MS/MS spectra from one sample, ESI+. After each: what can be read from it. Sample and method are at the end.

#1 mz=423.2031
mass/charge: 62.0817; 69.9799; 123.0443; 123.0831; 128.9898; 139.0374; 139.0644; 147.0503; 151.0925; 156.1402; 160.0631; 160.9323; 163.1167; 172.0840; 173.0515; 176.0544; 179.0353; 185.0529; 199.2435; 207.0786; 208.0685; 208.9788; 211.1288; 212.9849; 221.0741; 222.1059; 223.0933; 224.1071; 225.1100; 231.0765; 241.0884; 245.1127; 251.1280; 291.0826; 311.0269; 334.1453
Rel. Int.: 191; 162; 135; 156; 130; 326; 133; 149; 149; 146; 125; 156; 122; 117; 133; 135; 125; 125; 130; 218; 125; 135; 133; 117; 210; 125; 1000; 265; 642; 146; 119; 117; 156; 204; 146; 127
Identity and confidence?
Ion formula probably C22H31O8+. The call may need more than this one scan. Much of the strong signal is not assigned to this ion. RT = 147 s

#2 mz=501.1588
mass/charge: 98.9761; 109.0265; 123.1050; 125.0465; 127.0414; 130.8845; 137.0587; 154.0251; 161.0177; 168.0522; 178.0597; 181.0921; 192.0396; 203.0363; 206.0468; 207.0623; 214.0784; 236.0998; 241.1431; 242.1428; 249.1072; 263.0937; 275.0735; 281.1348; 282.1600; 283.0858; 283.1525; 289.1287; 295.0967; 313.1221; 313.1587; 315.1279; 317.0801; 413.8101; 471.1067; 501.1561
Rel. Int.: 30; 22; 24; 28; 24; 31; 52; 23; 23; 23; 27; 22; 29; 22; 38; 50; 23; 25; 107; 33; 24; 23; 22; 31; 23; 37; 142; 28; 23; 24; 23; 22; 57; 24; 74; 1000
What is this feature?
Ion formula probably C20H30NaO13+. A better scan would help confirm this. RT = 164 s

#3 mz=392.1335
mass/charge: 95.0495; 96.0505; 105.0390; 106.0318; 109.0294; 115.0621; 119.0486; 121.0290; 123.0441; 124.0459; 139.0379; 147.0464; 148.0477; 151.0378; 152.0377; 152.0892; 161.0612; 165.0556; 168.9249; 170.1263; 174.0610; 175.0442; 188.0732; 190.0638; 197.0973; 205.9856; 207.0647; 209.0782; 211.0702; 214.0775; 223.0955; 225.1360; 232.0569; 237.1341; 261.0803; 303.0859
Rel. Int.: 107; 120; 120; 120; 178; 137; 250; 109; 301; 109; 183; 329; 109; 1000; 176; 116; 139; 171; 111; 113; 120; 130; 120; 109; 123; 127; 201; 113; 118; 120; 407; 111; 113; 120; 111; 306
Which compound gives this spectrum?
Ion formula probably C19H22NO8+. RT = 145 s

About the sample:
Organism listed for the study: Homo sapiens
Acquired on: maXis
Preparation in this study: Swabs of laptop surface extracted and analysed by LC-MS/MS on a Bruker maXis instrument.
Study design: Swab samples were collected from a laptop surface and analysed by LC-MS/MS to profile surface chemistry.
Setting: laptop surface
Material: laptop surface swab
Dataset: laptop v3
Accession: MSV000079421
